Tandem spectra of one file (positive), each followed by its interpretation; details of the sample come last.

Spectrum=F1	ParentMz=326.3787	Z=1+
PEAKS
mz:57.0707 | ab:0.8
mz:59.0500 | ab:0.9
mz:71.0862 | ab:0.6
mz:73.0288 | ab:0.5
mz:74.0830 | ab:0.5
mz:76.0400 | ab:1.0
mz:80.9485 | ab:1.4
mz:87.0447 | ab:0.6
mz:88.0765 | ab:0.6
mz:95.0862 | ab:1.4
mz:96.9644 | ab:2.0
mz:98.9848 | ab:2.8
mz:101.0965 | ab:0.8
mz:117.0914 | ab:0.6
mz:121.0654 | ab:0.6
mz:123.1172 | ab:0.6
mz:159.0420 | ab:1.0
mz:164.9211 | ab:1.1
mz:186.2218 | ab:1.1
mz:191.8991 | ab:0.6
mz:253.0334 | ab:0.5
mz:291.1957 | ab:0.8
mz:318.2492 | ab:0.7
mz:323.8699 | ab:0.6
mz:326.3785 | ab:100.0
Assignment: Ion formula probably C22H48N+. A better scan would help confirm this. tR 0.6 min. CE 27.5.

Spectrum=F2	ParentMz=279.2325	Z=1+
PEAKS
mz:57.0708 | ab:27.8 | assignment:C4H9+
mz:67.0550 | ab:17.1 | assignment:C5H7+
mz:69.0707 | ab:10.9 | assignment:C5H9+
mz:71.0863 | ab:9.9 | assignment:C5H11+
mz:80.9486 | ab:100.0
mz:81.0706 | ab:28.0 | assignment:C6H9+
mz:83.0862 | ab:6.7 | assignment:C6H11+
mz:87.0447 | ab:14.5 | assignment:C4H7O2+
mz:90.9773 | ab:11.8
mz:93.0704 | ab:10.3 | assignment:C7H9+
mz:95.0862 | ab:24.8 | assignment:C7H11+
mz:101.0603 | ab:22.9 | assignment:C5H9O2+
mz:107.0860 | ab:14.4 | assignment:C8H11+
mz:109.1018 | ab:16.2 | assignment:C8H13+
mz:121.1016 | ab:16.3
mz:123.1172 | ab:9.8
mz:131.0858 | ab:6.6 | assignment:C10H11+
mz:135.0808 | ab:6.6 | assignment:C9H11O+
mz:135.1171 | ab:12.1
mz:145.1015 | ab:6.6 | assignment:C11H13+
mz:149.0236 | ab:66.1
mz:149.0963 | ab:13.8 | assignment:C10H13O+
mz:164.9209 | ab:9.8
mz:191.0706 | ab:9.8
mz:209.0813 | ab:15.2
mz:243.2114 | ab:6.8 | assignment:C18H27+ loss of 2 H2O
mz:261.2221 | ab:7.6 | assignment:C18H29O+ loss of H2O
mz:279.2324 | ab:16.5 | assignment:C18H31O2+ precursor
Assignment: Ion formula probably C18H31O2+. The spectrum may be mixed. tR 0.6 min. CE 27.5.

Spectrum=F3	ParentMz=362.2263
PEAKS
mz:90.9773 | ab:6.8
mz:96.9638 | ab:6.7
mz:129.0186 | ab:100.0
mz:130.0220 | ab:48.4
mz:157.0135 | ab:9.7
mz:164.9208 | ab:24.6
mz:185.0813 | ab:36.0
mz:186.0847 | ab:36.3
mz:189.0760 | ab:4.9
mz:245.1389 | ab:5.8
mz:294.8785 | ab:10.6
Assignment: Likely Tributyl citrate, CCCCOC(=O)CC(O)(CC(=O)OCCCC)C(=O)OCCCC (C18H32O7, [M+H]+). What was isolated is the M+1 isotope of that ion. tR 0.6 min. CE 27.5.

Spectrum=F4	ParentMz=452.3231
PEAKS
mz:57.0708 | ab:12.2 | assignment:C4H9+ (*CCCC)
mz:64.0439 | ab:4.7
mz:71.0863 | ab:9.1 | assignment:C5H11+
mz:80.9486 | ab:5.1
mz:83.0865 | ab:5.4 | assignment:C6H11+
mz:89.0604 | ab:100.0 | assignment:C4H9O2+
mz:90.9774 | ab:5.3
mz:96.9640 | ab:18.1
mz:101.0966 | ab:7.7 | assignment:C6H13O+ (*CCOCCCC)
mz:107.0708 | ab:14.4 | assignment:C4H11O3+
mz:107.9673 | ab:18.5
mz:130.0629 | ab:5.1
mz:133.0863 | ab:37.5 | assignment:C6H13O3+
mz:145.1226 | ab:53.3 | assignment:C8H17O2+ (*CCOCCOCCCC)
mz:149.1178 | ab:14.4
mz:155.0705 | ab:56.6 | assignment:C8H11O3+
mz:157.0863 | ab:13.0 | assignment:C8H13O3+
mz:163.1332 | ab:73.1 | assignment:C8H19O3+ (*OCCOCCOCCCC)
mz:164.9206 | ab:6.6
mz:173.0811 | ab:12.1 | assignment:C8H13O4+
mz:177.1125 | ab:5.9 | assignment:C8H17O4+
mz:180.8950 | ab:4.8
mz:217.1073 | ab:20.6 | assignment:C10H17O5+
mz:239.1495 | ab:14.5 | assignment:C10H23O6+
mz:261.1343 | ab:7.4
mz:295.8267 | ab:6.0
mz:317.1968 | ab:19.9
mz:385.7704 | ab:5.2
Assignment: Likely Bis[2-(2-butoxyethoxy)ethyl] hexandioate, CCCCOCCOCCOC(=O)CCCCC(=O)OCCOCCOCCCC (C22H42O8, [M+NH4]+). tR 0.6 min. CE 27.5.
Ranked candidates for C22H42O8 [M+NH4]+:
- Bis[2-(2-butoxyethoxy)ethyl] hexandioate, CCCCOCCOCCOC(=O)CCCCC(=O)OCCOCCOCCCC (0.71)
- none of these (0.29)

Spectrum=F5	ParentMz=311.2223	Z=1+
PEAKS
mz:57.0707 | ab:51.3 | assignment:C4H9+
mz:67.0550 | ab:38.5 | assignment:C5H7+
mz:69.0707 | ab:49.5 | assignment:C5H9+
mz:71.0863 | ab:42.1 | assignment:C5H11+
mz:81.0706 | ab:79.1 | assignment:C6H9+
mz:83.0863 | ab:37.9 | assignment:C6H11+
mz:91.0548 | ab:26.7 | assignment:C7H7+
mz:93.0705 | ab:33.3 | assignment:C7H9+
mz:95.0861 | ab:72.6 | assignment:C7H11+
mz:96.9632 | ab:31.1
mz:97.0653 | ab:27.3 | assignment:C6H9O+
mz:97.1018 | ab:32.8 | assignment:C7H13+
mz:109.1018 | ab:40.4 | assignment:C8H13+
mz:111.0810 | ab:27.0 | assignment:C7H11O+
mz:119.0860 | ab:25.7 | assignment:C9H11+
mz:121.1016 | ab:45.8
mz:123.1171 | ab:33.5
mz:135.0809 | ab:32.1 | assignment:C9H11O+
mz:135.1170 | ab:29.2
mz:137.0602 | ab:27.2 | assignment:C8H9O2+
mz:137.1330 | ab:25.8
mz:141.1277 | ab:38.6 | assignment:C9H17O+
mz:161.1329 | ab:33.9 | assignment:C12H17+
mz:164.9208 | ab:100.0
mz:193.1593 | ab:33.6 | assignment:C13H21O+
mz:247.2061 | ab:32.5 | assignment:C17H27O+ loss of CH2O2 + H2O
mz:275.2007 | ab:85.3
mz:293.2108 | ab:52.5
Assignment: Composition C18H31O4+; not identified further. tR 0.6 min. CE 27.5.

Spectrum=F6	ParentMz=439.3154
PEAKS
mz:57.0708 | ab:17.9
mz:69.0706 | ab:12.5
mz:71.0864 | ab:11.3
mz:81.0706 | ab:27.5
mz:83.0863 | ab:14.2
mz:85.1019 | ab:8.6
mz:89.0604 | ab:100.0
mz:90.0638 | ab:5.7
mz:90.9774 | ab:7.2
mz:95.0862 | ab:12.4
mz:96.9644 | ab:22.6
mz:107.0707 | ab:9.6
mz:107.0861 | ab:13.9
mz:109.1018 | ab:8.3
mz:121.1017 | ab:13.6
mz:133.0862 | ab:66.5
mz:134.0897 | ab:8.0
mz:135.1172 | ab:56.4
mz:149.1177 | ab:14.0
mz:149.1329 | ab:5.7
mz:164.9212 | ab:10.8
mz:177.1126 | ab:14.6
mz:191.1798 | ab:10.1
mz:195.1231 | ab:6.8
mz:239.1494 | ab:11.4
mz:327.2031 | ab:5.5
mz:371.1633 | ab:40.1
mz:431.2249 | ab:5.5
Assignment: Fragments with one fitting formula: 133.0862 C6H13O3+, 109.1018 C8H13+, 107.0861 C8H11+, 107.0707 C4H11O3+, 95.0862 C7H11+, 89.0604 C4H9O2+, 85.1019 C6H13+, 83.0863 C6H11+, 81.0706 C6H9+, 71.0864 C5H11+, 69.0706 C5H9+. tR 0.7 min. CE 27.5.

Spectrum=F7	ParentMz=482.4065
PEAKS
mz:57.0707 | ab:10.6 | assignment:C4H9+
mz:71.0863 | ab:16.6 | assignment:C5H11+
mz:80.9486 | ab:14.2
mz:85.1019 | ab:12.9 | assignment:C6H13+
mz:89.0603 | ab:100.0
mz:90.9775 | ab:4.2
mz:95.0859 | ab:6.4 | assignment:C7H11+
mz:96.9625 | ab:4.1
mz:96.9650 | ab:7.2
mz:107.0707 | ab:10.3 | assignment:C4H11O3+
mz:107.0857 | ab:4.8 | assignment:C8H11+
mz:107.9675 | ab:4.8
mz:130.0867 | ab:4.4
mz:133.0862 | ab:73.0
mz:149.1176 | ab:12.7
mz:164.9203 | ab:6.4
mz:177.1124 | ab:20.8
mz:183.2116 | ab:4.4 | assignment:C13H27+
mz:209.1465 | ab:4.3
mz:220.9358 | ab:5.4
mz:227.2004 | ab:4.3
mz:278.8940 | ab:4.6
mz:283.1755 | ab:18.8 | assignment:C12H27O7+
mz:288.9233 | ab:8.0
mz:416.9079 | ab:5.3
mz:454.2827 | ab:5.5
Assignment: C25H56NO7+; most likely C25H52O7 as [M+NH4]+. No structure assigned. tR 0.7 min. CE 27.5.
Ranked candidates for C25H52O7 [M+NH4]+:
- CCCCCCCCCCCCCOCCOCCOCCOCCOCCOCCO (0.14)
- CCCCCCCCCCCC(C)OCCOCCOCCOCCOCCOCCO (in silico) (0.08)
- none of these (0.78)

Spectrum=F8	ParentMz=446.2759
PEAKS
mz:55.0552 | ab:26.9 | assignment:C4H7+
mz:83.0862 | ab:62.8 | assignment:C6H11+
mz:89.0604 | ab:35.6 | assignment:C4H9O2+
mz:96.9625 | ab:37.0
mz:96.9656 | ab:44.4
mz:99.0444 | ab:17.8 | assignment:C5H7O2+
mz:103.0396 | ab:17.2 | assignment:C4H7O3+
mz:111.0447 | ab:47.0 | assignment:C6H7O2+
mz:129.0549 | ab:84.1 | assignment:C6H9O3+
mz:135.1172 | ab:22.8
mz:140.9220 | ab:18.0
mz:141.0913 | ab:29.6 | assignment:C8H13O2+
mz:147.0655 | ab:100.0 | assignment:C6H11O4+
mz:164.9207 | ab:29.6
mz:171.1021 | ab:43.3 | assignment:C9H15O3+
mz:183.1020 | ab:43.8 | assignment:C10H15O3+
mz:188.1995 | ab:15.8
mz:201.1123 | ab:98.9 | assignment:C10H17O4+
mz:211.1333 | ab:73.1 | assignment:C12H19O3+
mz:219.1229 | ab:21.5 | assignment:C10H19O5+
mz:229.1438 | ab:87.6 | assignment:C12H21O4+
mz:270.2354 | ab:18.7 | assignment:C20H30+•
mz:275.3240 | ab:20.8
mz:283.1909 | ab:18.7 | assignment:C16H27O4+
mz:313.2741 | ab:49.0 | assignment:C19H37O3+
mz:411.3121 | ab:26.3
mz:413.4141 | ab:18.4
mz:429.2484 | ab:33.5
Assignment: C22H40NO8+; most likely C22H36O8 as [M+NH4]+. No structure assigned. tR 0.7 min. CE 27.5.
Ranked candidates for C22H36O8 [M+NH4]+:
- O=C1CCCCC(=O)OCCCCOC(=O)CCCCC(=O)OCCCCCCO1 (in silico) (0.10)
- CC1(C)COC(=O)CCCCC(=O)OCC(C)(C)COC(=O)CCCCC(=O)OC1 (0.06)
- none of these (0.84)

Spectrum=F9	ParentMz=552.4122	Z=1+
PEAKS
mz:57.0708 | ab:5.1 | assignment:C4H9+
mz:69.0708 | ab:5.9 | assignment:C5H9+
mz:83.0863 | ab:16.1 | assignment:C6H11+
mz:89.0604 | ab:58.1 | assignment:C4H9O2+
mz:93.0705 | ab:6.9 | assignment:C7H9+
mz:95.0862 | ab:14.8 | assignment:C7H11+
mz:107.0708 | ab:5.4 | assignment:C4H11O3+
mz:107.0861 | ab:20.8 | assignment:C8H11+
mz:109.1017 | ab:10.2 | assignment:C8H13+
mz:121.1016 | ab:23.0
mz:133.0863 | ab:56.0 | assignment:C6H13O3+
mz:135.1172 | ab:100.0
mz:149.1176 | ab:9.5
mz:149.1329 | ab:13.7
mz:151.0970 | ab:6.3 | assignment:C6H15O4+
mz:153.1278 | ab:7.3 | assignment:C10H17O+
mz:177.1126 | ab:14.2 | assignment:C8H17O4+
mz:191.1798 | ab:24.3 | assignment:C14H23+
mz:195.1231 | ab:17.5 | assignment:C8H19O5+
mz:209.1906 | ab:4.6 | assignment:C14H25O+
mz:239.1494 | ab:15.9 | assignment:C10H23O6+
mz:283.1756 | ab:7.4 | assignment:C12H27O7+
mz:327.2024 | ab:5.7 | assignment:C14H31O8+
Assignment: Ion formula probably C28H58NO9+. tR 0.7 min. CE 27.5.

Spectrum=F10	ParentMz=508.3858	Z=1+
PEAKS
mz:57.0707 | ab:4.1 | assignment:C4H9+
mz:69.0707 | ab:6.3 | assignment:C5H9+
mz:83.0862 | ab:14.1 | assignment:C6H11+
mz:89.0604 | ab:48.5 | assignment:C4H9O2+
mz:93.0705 | ab:6.8 | assignment:C7H9+
mz:95.0862 | ab:15.5 | assignment:C7H11+
mz:96.9656 | ab:4.5
mz:107.0708 | ab:5.7 | assignment:C4H11O3+
mz:107.0861 | ab:19.5 | assignment:C8H11+
mz:109.1016 | ab:14.1 | assignment:C8H13+
mz:121.1016 | ab:22.3
mz:133.0863 | ab:47.0 | assignment:C6H13O3+
mz:135.1171 | ab:100.0
mz:149.1177 | ab:7.3
mz:149.1328 | ab:11.3
mz:151.0968 | ab:12.4 | assignment:C6H15O4+
mz:153.1275 | ab:8.2 | assignment:C10H17O+
mz:177.1125 | ab:11.5 | assignment:C8H17O4+
mz:191.1798 | ab:24.8 | assignment:C14H23+
mz:195.1231 | ab:22.4 | assignment:C8H19O5+
mz:209.1908 | ab:4.9 | assignment:C14H25O+
mz:239.1493 | ab:18.6 | assignment:C10H23O6+
mz:283.1758 | ab:13.0 | assignment:C12H27O7+
Assignment: C26H54NO8+; most likely C26H50O8 as [M+NH4]+. No structure assigned. tR 0.7 min. CE 27.5.

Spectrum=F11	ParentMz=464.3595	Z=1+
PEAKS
mz:57.0708 | ab:5.8 | assignment:C4H9+
mz:69.0707 | ab:5.8 | assignment:C5H9+
mz:83.0863 | ab:13.7 | assignment:C6H11+
mz:89.0604 | ab:41.8
mz:93.0705 | ab:4.3 | assignment:C7H9+
mz:95.0861 | ab:19.3 | assignment:C7H11+
mz:96.9629 | ab:8.2
mz:97.0653 | ab:6.8 | assignment:C6H9O+
mz:107.0708 | ab:5.8 | assignment:C4H11O3+
mz:107.0861 | ab:15.9 | assignment:C8H11+
mz:107.9674 | ab:4.1
mz:109.1016 | ab:14.1 | assignment:C8H13+
mz:121.1016 | ab:17.8
mz:133.0863 | ab:50.2
mz:135.1172 | ab:100.0
mz:149.1177 | ab:6.4
mz:149.1329 | ab:13.9
mz:151.0968 | ab:17.0 | assignment:C6H15O4+
mz:153.1276 | ab:13.0 | assignment:C10H17O+
mz:177.1121 | ab:6.9
mz:191.1797 | ab:29.0 | assignment:C14H23+
mz:195.1231 | ab:23.5 | assignment:C8H19O5+
mz:209.1902 | ab:8.3 | assignment:C14H25O+
mz:239.1493 | ab:36.2 | assignment:C10H23O6+
Assignment: Ion formula probably C24H50NO7+. The call may need more than this one scan. tR 0.7 min. CE 27.5.
Ranked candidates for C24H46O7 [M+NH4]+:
- Tetraethylene glycol di(2-ethylhexanoate), CCCCC(CC)C(=O)OCCOCCOCCOCCOC(=O)C(CC)CCCC (0.48)
- 2-[2-[2-(2-octanoyloxyethoxy)ethoxy]ethoxy]ethyl octanoate, CCCCCCCC(=O)OCCOCCOCCOCCOC(=O)CCCCCCC (0.03)
- none of these (0.49)

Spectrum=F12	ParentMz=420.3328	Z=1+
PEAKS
mz:57.0708 | ab:5.5 | assignment:C4H9+
mz:60.0817 | ab:7.8
mz:69.0706 | ab:6.7 | assignment:C5H9+
mz:80.9486 | ab:9.6
mz:83.0862 | ab:12.8 | assignment:C6H11+
mz:89.0604 | ab:38.5
mz:93.0705 | ab:4.6 | assignment:C7H9+
mz:95.0862 | ab:29.4 | assignment:C7H11+
mz:96.9633 | ab:12.6
mz:97.0655 | ab:4.8 | assignment:C6H9O+
mz:107.0708 | ab:8.7 | assignment:C4H11O3+
mz:107.0860 | ab:20.7 | assignment:C8H11+
mz:109.1018 | ab:18.5 | assignment:C8H13+
mz:121.1018 | ab:22.2
mz:125.0967 | ab:6.9 | assignment:C8H13O+
mz:133.0863 | ab:25.6
mz:135.1172 | ab:100.0
mz:149.1176 | ab:7.7
mz:149.1329 | ab:13.4
mz:151.0967 | ab:18.5 | assignment:C6H15O4+
mz:153.1277 | ab:19.7 | assignment:C10H17O+
mz:164.9209 | ab:4.6
mz:171.1384 | ab:6.3 | assignment:C10H19O2+
mz:177.1127 | ab:6.8
mz:191.1798 | ab:27.9 | assignment:C14H23+
mz:195.1232 | ab:63.5 | assignment:C8H19O5+
mz:209.1908 | ab:5.2 | assignment:C14H25O+
mz:219.1746 | ab:10.1 | assignment:C15H23O+
Assignment: C22H46NO6+; most likely C22H42O6 as [M+NH4]+. No structure assigned. tR 1.1 min. CE 27.5.

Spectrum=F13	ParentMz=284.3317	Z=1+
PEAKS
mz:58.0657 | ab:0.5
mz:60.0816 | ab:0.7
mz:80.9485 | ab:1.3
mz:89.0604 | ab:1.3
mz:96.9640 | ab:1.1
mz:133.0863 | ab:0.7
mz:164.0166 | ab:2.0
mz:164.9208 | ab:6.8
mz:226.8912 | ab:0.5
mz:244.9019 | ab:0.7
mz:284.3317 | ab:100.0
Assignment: Ion formula probably C19H42N+. The call may need more than this one scan. tR 1.1 min. CE 27.5.

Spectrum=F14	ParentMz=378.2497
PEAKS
mz:80.9486 | ab:14.1
mz:89.0603 | ab:4.4 | assignment:C4H9O2+
mz:96.9645 | ab:19.2
mz:129.0186 | ab:81.0 | assignment:C5H5O4+
mz:157.0134 | ab:6.4 | assignment:C6H5O5+
mz:185.0813 | ab:100.0 | assignment:C9H13O4+
mz:245.1390 | ab:10.6 | assignment:C12H21O5+ (*C(O)(CC(=O)OCCCC)C(=O)OCCCC)
Assignment: Likely Tributyl citrate, CCCCOC(=O)CC(O)(CC(=O)OCCCC)C(=O)OCCCC (C18H32O7, [M+NH4]+). tR 1.1 min. CE 27.5.
Ranked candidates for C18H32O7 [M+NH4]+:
- Tributyl citrate, CCCCOC(=O)CC(O)(CC(=O)OCCCC)C(=O)OCCCC (0.72)
- tris(2-methylpropyl) 2-hydroxypropane-1,2,3-tricarboxylate, CC(C)COC(=O)CC(O)(CC(=O)OCC(C)C)C(=O)OCC(C)C (0.05)
- dibutyl 2-(1-butylperoxyethenyl)-2-hydroxybutanedioate, C=C(OOCCCC)C(O)(CC(=O)OCCCC)C(=O)OCCCC (0.03)
- none of these (0.20)

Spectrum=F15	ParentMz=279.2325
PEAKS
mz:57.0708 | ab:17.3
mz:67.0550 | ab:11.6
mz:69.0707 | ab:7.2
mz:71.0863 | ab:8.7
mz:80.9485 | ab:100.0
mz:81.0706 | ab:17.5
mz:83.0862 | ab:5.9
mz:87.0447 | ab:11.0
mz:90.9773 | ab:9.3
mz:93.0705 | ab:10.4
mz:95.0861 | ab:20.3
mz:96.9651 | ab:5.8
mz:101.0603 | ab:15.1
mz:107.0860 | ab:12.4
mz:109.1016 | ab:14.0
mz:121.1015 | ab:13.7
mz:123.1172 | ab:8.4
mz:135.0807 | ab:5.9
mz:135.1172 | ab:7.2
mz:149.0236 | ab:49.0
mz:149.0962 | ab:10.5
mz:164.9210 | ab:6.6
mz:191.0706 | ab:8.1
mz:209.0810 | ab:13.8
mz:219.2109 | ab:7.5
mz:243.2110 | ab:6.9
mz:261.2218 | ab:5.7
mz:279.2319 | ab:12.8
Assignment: Composition C18H31O2+; not identified further. The spectrum may be mixed. tR 1.4 min. CE 27.5.

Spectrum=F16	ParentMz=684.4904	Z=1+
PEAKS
mz:57.0708 | ab:5.6 | assignment:C4H9+
mz:69.0707 | ab:6.7 | assignment:C5H9+
mz:83.0862 | ab:14.0 | assignment:C6H11+
mz:87.0447 | ab:4.1 | assignment:C4H7O2+
mz:89.0603 | ab:64.1 | assignment:C4H9O2+
mz:93.0705 | ab:8.6 | assignment:C7H9+
mz:95.0861 | ab:8.6 | assignment:C7H11+
mz:107.0708 | ab:6.9 | assignment:C4H11O3+
mz:107.0860 | ab:20.0 | assignment:C8H11+
mz:109.1017 | ab:7.8 | assignment:C8H13+
mz:121.1016 | ab:22.7
mz:133.0863 | ab:64.9 | assignment:C6H13O3+
mz:135.1171 | ab:100.0
mz:149.1176 | ab:8.4
mz:149.1327 | ab:9.8
mz:177.1124 | ab:17.1 | assignment:C8H17O4+
mz:191.1798 | ab:20.9 | assignment:C14H23+
mz:195.1230 | ab:6.4 | assignment:C8H19O5+
mz:239.1490 | ab:9.8
mz:283.1756 | ab:7.4 | assignment:C12H27O7+
mz:327.2017 | ab:5.5
Assignment: C34H70NO12+; most likely C34H66O12 as [M+NH4]+. No structure assigned. tR 1.5 min. CE 27.5.
Ranked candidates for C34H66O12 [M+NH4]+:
- CC(C)CC(C)(C#CC(C)(CC(C)C)OCCOCCOCCOCCOCCO)OCCOCCOCCOCCOCCO (0.35)
- none of these (0.65)

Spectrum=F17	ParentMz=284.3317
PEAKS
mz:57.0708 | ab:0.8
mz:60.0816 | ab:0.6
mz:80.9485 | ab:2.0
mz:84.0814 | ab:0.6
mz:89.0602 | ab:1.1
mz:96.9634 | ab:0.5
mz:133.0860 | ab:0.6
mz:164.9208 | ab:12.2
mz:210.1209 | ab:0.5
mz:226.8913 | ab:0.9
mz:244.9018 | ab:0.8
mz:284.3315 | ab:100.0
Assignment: Ion formula probably C19H42N+. tR 1.5 min. CE 27.5.

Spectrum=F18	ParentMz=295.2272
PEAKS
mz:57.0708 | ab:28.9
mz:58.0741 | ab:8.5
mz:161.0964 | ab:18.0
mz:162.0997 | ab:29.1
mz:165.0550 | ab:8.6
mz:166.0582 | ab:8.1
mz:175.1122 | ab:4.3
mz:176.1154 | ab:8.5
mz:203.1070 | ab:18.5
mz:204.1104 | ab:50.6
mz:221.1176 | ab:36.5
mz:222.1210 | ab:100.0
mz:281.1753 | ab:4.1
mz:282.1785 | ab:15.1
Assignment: Composition C18H31O3+; not identified further. A better scan would help confirm this. Some main peaks are unassigned, so the spectrum may be mixed. The spectrum may be mixed. tR 1.5 min. CE 27.5.

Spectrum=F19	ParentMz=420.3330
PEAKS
mz:57.0708 | ab:10.6 | assignment:C4H9+
mz:69.0707 | ab:7.1 | assignment:C5H9+
mz:80.9486 | ab:8.9
mz:83.0862 | ab:19.6 | assignment:C6H11+
mz:89.0604 | ab:46.2
mz:90.9774 | ab:7.8
mz:93.0706 | ab:7.4 | assignment:C7H9+
mz:95.0862 | ab:36.8 | assignment:C7H11+
mz:96.9643 | ab:21.8
mz:97.0655 | ab:6.4 | assignment:C6H9O+
mz:107.0709 | ab:8.2 | assignment:C4H11O3+
mz:107.0860 | ab:22.2 | assignment:C8H11+
mz:109.1017 | ab:21.1 | assignment:C8H13+
mz:121.1017 | ab:23.6
mz:133.0863 | ab:31.6
mz:135.1172 | ab:100.0
mz:149.1175 | ab:7.8
mz:149.1329 | ab:10.7
mz:151.0968 | ab:18.1 | assignment:C6H15O4+
mz:153.1277 | ab:15.9 | assignment:C10H17O+
mz:164.9209 | ab:22.4
mz:171.1384 | ab:6.5 | assignment:C10H19O2+
mz:191.1799 | ab:33.7 | assignment:C14H23+
mz:195.1231 | ab:71.2 | assignment:C8H19O5+
mz:209.1906 | ab:8.3 | assignment:C14H25O+
mz:219.1749 | ab:7.6 | assignment:C15H23O+
mz:284.8502 | ab:7.8
mz:294.8780 | ab:12.7
Assignment: C22H46NO6+; most likely C22H42O6 as [M+NH4]+. No structure assigned. A better scan would help confirm this. tR 1.9 min. CE 27.5.

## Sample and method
Source: Homo sapiens
MS platform: Thermo Q Exactive Orbitrap
Preparation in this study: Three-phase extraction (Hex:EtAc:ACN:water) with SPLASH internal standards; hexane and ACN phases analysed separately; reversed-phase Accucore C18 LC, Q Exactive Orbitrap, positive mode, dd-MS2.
Material: adipose tissue
Clinical group: healthy
Extract: hexane phase (neutral lipids)
This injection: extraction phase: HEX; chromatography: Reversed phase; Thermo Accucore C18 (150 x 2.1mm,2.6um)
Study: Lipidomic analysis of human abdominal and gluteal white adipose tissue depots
